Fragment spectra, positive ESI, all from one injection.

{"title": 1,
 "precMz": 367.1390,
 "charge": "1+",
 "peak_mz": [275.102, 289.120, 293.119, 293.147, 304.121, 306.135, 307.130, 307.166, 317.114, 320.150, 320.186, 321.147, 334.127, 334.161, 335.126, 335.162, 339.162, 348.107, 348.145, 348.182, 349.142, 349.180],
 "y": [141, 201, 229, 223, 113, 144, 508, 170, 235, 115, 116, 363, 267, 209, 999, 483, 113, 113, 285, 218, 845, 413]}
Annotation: Likely metal adduct ion. RT 222 s.

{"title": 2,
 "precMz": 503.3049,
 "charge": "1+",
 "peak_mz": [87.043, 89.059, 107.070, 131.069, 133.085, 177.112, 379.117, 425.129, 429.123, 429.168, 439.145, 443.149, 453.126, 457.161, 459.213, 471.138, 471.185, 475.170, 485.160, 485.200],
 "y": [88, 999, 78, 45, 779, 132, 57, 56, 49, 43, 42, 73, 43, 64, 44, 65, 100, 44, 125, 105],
 "label": ["C4H7O2+", "C4H9O2+", "C4H11O3+", "C6H11O3+", "C6H13O3+", "C8H17O4+", "", "", "", "", "", "", "", "", "", "", "", "", "", ""]}
Annotation: [M+H]+ of C22H46O12, probably undecaethylene glycol, OCCOCCOCCOCCOCCOCCOCCOCCOCCOCCOCCO. This scan alone may not settle the call. RT 229 s.
Candidates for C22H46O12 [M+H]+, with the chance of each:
- undecaethylene glycol, OCCOCCOCCOCCOCCOCCOCCOCCOCCOCCOCCO 0.78
- none of these 0.22

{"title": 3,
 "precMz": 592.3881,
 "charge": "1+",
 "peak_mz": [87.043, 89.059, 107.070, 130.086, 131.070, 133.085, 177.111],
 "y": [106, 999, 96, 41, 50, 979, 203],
 "label": ["C4H7O2+", "C4H9O2+", "C4H11O3+", "", "C6H11O3+", "C6H13O3+", "C8H17O4+"]}
Annotation: Likely formula C26H54O13 ([M+NH4]+, ion C26H58NO13+). RT 238 s.
Candidates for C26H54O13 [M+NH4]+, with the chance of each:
- CCOCCOCCOCCOCCOCCOCCOCCOCCOCCOCCOCCOCCO 0.43
- OCCOCCOCCOCCOCCOCCCCOCCOCCOCCOCCOCCOCCO 0.05
- none of these 0.52

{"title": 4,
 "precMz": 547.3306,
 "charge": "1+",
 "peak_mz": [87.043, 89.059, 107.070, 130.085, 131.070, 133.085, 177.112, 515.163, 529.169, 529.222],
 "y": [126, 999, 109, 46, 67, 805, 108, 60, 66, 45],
 "label": ["C4H7O2+", "C4H9O2+", "C4H11O3+", "", "C6H11O3+", "C6H13O3+", "C8H17O4+", "", "", ""]}
Annotation: [M+H]+ of C24H50O13, probably dodecaethylene glycol, OCCOCCOCCOCCOCCOCCOCCOCCOCCOCCOCCOCCO. Class: Organooxygen compounds. RT 238 s.
Candidates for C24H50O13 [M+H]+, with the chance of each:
- dodecaethylene glycol, OCCOCCOCCOCCOCCOCCOCCOCCOCCOCCOCCOCCO 0.81
- none of these 0.19

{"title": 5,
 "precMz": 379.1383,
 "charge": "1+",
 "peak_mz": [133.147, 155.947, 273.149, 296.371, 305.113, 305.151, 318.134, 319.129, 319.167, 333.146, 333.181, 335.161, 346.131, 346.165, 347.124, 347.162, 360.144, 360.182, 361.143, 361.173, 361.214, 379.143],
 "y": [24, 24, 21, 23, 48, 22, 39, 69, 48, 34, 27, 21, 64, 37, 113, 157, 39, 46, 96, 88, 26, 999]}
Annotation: The ion is C19H23O8+. This scan alone may not settle the call. RT 245 s.

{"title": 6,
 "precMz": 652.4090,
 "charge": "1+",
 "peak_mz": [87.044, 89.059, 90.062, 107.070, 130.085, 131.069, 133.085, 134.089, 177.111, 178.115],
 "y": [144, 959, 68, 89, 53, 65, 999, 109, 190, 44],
 "label": ["C4H7O2+", "C4H9O2+", "", "C4H11O3+", "", "C6H11O3+", "C6H13O3+", "", "C8H17O4+", ""]}
Annotation: Best ion formula, uncertain: C28H62NO15+. Class: Organooxygen compounds. RT 253 s.

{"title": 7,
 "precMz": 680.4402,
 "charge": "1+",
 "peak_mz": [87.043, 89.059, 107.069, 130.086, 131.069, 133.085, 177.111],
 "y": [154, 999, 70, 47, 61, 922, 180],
 "label": ["C4H7O2+", "C4H9O2+", "C4H11O3+", "", "C6H11O3+", "C6H13O3+", "C8H17O4+"]}
Annotation: Likely formula C30H62O15 ([M+NH4]+, ion C30H66NO15+). RT 254 s.
Candidates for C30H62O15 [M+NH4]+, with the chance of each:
- CCOCCOCCOCCOCCOCCOCCOCCOCCOCCOCCOCCOCCOCCOCCO 0.43
- OCCOCCOCCOCCOCCOCCOCCCCOCCOCCOCCOCCOCCOCCOCCO 0.17
- none of these 0.40

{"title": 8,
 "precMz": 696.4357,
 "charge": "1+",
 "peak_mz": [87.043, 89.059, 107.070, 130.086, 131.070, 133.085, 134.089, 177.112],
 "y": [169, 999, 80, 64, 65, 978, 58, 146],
 "label": ["C4H7O2+", "C4H9O2+", "C4H11O3+", "", "C6H11O3+", "C6H13O3+", "", "C8H17O4+"]}
Annotation: [M+NH4]+ of C30H62O16, probably HO-PEG15-OH, OCCOCCOCCOCCOCCOCCOCCOCCOCCOCCOCCOCCOCCOCCOCCO. Class: Organooxygen compounds. RT 260 s.
Candidates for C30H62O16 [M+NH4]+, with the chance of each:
- HO-PEG15-OH, OCCOCCOCCOCCOCCOCCOCCOCCOCCOCCOCCOCCOCCOCCOCCO 0.89
- none of these 0.11

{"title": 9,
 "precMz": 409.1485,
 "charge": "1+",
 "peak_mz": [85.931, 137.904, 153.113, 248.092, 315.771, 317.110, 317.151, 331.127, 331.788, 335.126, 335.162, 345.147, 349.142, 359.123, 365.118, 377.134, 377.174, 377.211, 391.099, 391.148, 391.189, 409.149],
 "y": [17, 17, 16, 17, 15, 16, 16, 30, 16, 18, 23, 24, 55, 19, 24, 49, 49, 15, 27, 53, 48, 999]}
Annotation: The ion is C20H25O9+. This scan alone may not settle the call. RT 261 s.

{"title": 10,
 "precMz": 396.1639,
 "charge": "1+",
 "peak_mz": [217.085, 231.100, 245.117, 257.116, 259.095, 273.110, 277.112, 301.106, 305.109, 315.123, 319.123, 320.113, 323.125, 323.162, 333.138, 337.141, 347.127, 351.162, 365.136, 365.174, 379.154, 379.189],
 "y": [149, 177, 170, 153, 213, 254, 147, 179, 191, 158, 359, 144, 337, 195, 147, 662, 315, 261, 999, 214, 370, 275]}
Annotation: Best ion formula, uncertain: C19H26NO8+. Another ion of the same compound would help confirm this. RT 264 s.

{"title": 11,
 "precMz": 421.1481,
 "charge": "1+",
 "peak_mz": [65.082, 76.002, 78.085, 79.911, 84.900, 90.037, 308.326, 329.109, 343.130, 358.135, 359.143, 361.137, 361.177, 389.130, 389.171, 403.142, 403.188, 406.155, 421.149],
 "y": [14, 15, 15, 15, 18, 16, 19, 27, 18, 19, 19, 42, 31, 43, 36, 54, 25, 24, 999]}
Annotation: The ion is C21H25O9+. This scan alone may not settle the call. RT 266 s.

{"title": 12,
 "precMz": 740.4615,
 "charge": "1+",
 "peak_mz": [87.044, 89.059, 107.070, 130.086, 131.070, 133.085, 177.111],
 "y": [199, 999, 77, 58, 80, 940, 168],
 "label": ["C4H7O2+", "C4H9O2+", "C4H11O3+", "", "C6H11O3+", "C6H13O3+", "C8H17O4+"]}
Annotation: [M+NH4]+ of C32H66O17, probably HO-PEG16-OH, OCCOCCOCCOCCOCCOCCOCCOCCOCCOCCOCCOCCOCCOCCOCCOCCO. Class: Organooxygen compounds. RT 267 s.
Candidates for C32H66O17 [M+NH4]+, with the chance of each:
- HO-PEG16-OH, OCCOCCOCCOCCOCCOCCOCCOCCOCCOCCOCCOCCOCCOCCOCCOCCO 0.84
- none of these 0.16

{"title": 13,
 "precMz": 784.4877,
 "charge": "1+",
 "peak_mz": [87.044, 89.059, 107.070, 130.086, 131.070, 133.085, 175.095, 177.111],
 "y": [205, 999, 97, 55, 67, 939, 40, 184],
 "label": ["C4H7O2+", "C4H9O2+", "C4H11O3+", "", "C6H11O3+", "C6H13O3+", "C8H15O4+", "C8H17O4+"]}
Annotation: [M+NH4]+ of C34H70O18, probably HO-PEG17-OH, OCCOCCOCCOCCOCCOCCOCCOCCOCCOCCOCCOCCOCCOCCOCCOCCOCCO. Class: Organooxygen compounds. RT 272 s.
Candidates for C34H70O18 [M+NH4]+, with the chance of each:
- HO-PEG17-OH, OCCOCCOCCOCCOCCOCCOCCOCCOCCOCCOCCOCCOCCOCCOCCOCCOCCO 0.87
- none of these 0.13

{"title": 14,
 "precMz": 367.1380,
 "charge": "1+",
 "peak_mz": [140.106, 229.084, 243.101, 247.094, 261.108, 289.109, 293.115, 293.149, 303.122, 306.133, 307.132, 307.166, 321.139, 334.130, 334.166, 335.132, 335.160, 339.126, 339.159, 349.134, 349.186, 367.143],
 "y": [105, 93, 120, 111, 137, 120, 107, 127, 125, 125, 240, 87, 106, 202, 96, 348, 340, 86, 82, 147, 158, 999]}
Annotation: Neutral losses: CH2O2 + H2O to 303.122. Formula: undetermined. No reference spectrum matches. RT 277 s.

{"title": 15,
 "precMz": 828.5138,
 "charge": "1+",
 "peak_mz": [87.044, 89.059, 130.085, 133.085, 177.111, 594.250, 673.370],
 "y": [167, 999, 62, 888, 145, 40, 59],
 "label": ["C4H7O2+", "C4H9O2+", "", "C6H13O3+", "C8H17O4+", "", ""]}
Annotation: Tentatively OCCOCCOCCOCCOCCOCCOCCOCCOCCOCCOCCOCCOCCOCCOCCOCCOCCOCCO (C36H74O19, [M+NH4]+). Class: Organooxygen compounds. RT 279 s.
Candidates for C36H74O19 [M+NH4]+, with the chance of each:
- OCCOCCOCCOCCOCCOCCOCCOCCOCCOCCOCCOCCOCCOCCOCCOCCOCCOCCO 0.69
- none of these 0.31

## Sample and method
Source given for the study: environmental samples
Mass spectrometer: Q Exactive
This injection: setting: Eastern Tropical North Pacific, deep water (>500 m); material: deep seawater dissolved organic matter
Project: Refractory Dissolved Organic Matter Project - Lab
